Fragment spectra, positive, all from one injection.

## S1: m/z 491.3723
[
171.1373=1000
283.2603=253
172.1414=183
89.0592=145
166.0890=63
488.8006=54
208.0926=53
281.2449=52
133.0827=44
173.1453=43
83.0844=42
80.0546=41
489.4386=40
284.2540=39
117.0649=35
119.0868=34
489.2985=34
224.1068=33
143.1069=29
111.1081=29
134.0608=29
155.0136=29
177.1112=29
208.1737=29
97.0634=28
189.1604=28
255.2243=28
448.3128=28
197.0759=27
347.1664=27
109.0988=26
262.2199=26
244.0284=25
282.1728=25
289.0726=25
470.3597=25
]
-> Ion formula probably C30H51O5+. Confidence 0.84. tR 7.3 min.
Structure candidates for C30H50O5 [M+H]+, most likely first: Cycloastragenol, CC(C)(O)C1CCC(C)(C2C(O)CC3(C)C4CC(O)C5C(C)(C)C(O)CCC56CC46CCC23C)O1: 0.22; none of these: 0.78

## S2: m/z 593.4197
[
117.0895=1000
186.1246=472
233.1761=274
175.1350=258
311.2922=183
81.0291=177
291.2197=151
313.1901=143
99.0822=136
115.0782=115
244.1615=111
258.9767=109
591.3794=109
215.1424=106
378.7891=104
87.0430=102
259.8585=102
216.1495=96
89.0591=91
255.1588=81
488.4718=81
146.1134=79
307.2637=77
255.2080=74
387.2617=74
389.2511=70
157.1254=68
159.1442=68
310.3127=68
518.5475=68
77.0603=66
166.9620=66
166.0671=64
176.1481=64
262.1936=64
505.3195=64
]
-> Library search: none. Formula: undetermined. By mass alone: 89.0591 C4H9O2+, 87.0430 C4H7O2+, 77.0603 C3H9O2+. tR 9.2 min.

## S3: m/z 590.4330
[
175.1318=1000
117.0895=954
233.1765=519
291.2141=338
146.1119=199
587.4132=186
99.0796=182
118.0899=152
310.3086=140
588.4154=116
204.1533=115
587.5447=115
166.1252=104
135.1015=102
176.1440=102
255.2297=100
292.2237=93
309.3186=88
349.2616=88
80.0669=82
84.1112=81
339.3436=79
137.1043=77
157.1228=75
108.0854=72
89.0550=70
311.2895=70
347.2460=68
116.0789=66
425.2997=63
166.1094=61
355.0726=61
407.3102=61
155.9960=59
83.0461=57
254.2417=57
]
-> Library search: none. Formula: undetermined. By mass alone: 157.1228 C9H17O2+, 135.1015 C6H15O3+. tR 9.2 min.

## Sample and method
Source: Homo sapiens
Mass spectrometer: maXis impact HD
Preparation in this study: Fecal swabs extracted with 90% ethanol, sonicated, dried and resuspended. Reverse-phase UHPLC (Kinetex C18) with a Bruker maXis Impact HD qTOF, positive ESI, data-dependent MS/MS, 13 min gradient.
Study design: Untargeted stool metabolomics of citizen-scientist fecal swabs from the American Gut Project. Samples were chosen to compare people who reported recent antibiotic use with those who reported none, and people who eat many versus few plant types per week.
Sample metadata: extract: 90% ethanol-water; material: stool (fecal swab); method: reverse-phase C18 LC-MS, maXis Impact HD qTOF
Study: American Gut Phase 1 - Metabolomics
